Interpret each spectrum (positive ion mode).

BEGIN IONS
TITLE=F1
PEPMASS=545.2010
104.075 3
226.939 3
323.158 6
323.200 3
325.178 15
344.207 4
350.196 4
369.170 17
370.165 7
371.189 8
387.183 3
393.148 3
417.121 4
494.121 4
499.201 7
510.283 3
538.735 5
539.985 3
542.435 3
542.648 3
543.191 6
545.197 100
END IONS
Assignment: Ion formula probably C26H34NaO11+. This scan alone may not settle the call. Retention 192 s.

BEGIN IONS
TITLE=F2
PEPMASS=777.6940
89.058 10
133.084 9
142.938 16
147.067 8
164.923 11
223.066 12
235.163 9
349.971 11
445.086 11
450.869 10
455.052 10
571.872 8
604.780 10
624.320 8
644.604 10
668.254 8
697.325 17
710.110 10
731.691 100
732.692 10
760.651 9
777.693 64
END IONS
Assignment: The ion is C47H94NaO6+. This scan alone may not settle the call. Retention 202 s.

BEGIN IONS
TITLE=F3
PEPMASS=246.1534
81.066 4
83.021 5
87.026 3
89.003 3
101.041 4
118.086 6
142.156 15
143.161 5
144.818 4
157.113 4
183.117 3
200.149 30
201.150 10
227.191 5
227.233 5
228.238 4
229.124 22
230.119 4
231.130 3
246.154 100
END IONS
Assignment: The ion is C12H24NO2S+. This scan alone may not settle the call. Retention 203 s.

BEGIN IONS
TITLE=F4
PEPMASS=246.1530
76.021 4 C2H6NS+ (C10H18O2 lost)
123.110 3
124.086 2
142.090 2
142.158 14 C9H20N+ (C3H4O2S lost)
143.158 3
157.101 9
167.002 4
175.139 2
200.144 23 C11H22NS+ (CH2O2 lost)
201.147 8
206.142 3
227.222 3
229.126 31 C12H21O2S+ (NH3 lost)
230.135 8
231.121 3
235.088 7
246.153 100 C12H24NO2S+ precursor
END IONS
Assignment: Tentatively 2-octyl-1,3-thiazolidine-4-carboxylic acid, CCCCCCCCC1NC(C(=O)O)CS1 (C12H23NO2S, [M+H]+). Likely class: Carboxylic acids and derivatives. This scan alone may not settle the call. Retention 204 s.
Possible structures for C12H23NO2S [M+H]+ (probability): 2-octyl-1,3-thiazolidine-4-carboxylic acid, CCCCCCCCC1NC(C(=O)O)CS1, p=0.60; 2-heptyl-2-methyl-1,3-thiazolidine-4-carboxylic acid, CCCCCCCC1(C)NC(C(=O)O)CS1, p=0.03; not listed, p=0.37

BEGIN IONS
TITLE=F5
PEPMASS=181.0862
79.014 1
93.070 1 C7H9+ (C3H4O3 lost)
95.070 1
95.088 2
97.068 1
97.991 1
106.038 1
117.063 1
119.081 1
121.028 2 C7H5O2+ (C3H8O lost)
121.061 1
124.027 1
135.078 1
137.096 1 C9H13O+ (CO2 lost)
139.039 11 C7H7O3+ (C3H6 lost)
152.047 3
153.055 4 C8H9O3+ (C2H4 lost)
154.056 1
158.040 1
163.074 11 C10H11O2+ (H2O lost)
163.110 1
181.086 100 C10H13O3+ precursor
END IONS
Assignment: Ion C10H13O3+, likely [M+H]+ of C10H12O3; structure open. This scan alone may not settle the call. Retention 205 s.
Possible structures for C10H12O3 [M+H]+ (probability): 4-hydroxy-3-methyl-2,6,7,8-tetrahydrochromen-5-one, CC1=C(O)C2=C(CCCC2=O)OC1, p=0.11; 1-(2,4-Dihydroxyphenyl)-1-butanone, CCCC(=O)c1ccc(O)cc1O, p=0.04; 7-hydroxy-2-methyl-2,3,4a,5-tetrahydrochromen-4-one, CC1CC(=O)C2CC=C(O)C=C2O1, p=0.03; not listed, p=0.82

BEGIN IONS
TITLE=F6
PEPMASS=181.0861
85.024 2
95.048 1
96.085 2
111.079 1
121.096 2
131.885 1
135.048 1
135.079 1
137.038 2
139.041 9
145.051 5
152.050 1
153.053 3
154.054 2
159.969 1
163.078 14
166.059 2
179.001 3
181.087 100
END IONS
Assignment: Ion C10H13O3+, likely [M+H]+ of C10H12O3; structure open. Retention 207 s.

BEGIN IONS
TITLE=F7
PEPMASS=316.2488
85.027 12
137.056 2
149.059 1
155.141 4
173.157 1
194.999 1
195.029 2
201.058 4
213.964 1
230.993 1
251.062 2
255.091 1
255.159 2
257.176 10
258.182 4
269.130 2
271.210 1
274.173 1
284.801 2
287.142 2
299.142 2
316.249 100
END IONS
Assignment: The ion is C17H34NO4+. Retention 210 s.

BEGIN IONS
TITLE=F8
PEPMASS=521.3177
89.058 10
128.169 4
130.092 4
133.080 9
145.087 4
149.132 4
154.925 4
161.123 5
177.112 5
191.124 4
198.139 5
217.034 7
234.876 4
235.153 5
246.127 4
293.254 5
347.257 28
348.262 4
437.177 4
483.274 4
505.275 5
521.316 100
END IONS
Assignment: By mass alone: 149.132 C11H17+, 89.058 C4H9O2+. Commonly read as 89.058 (polyethylene glycol unit), though other structures fit. No formula scored well. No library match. Retention 211 s.

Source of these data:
Sample origin: Homo sapiens
Mass spectrometer: maXis
Study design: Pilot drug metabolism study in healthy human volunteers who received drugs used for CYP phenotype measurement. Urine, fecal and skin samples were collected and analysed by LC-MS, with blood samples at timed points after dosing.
Title: DrugMetabolism
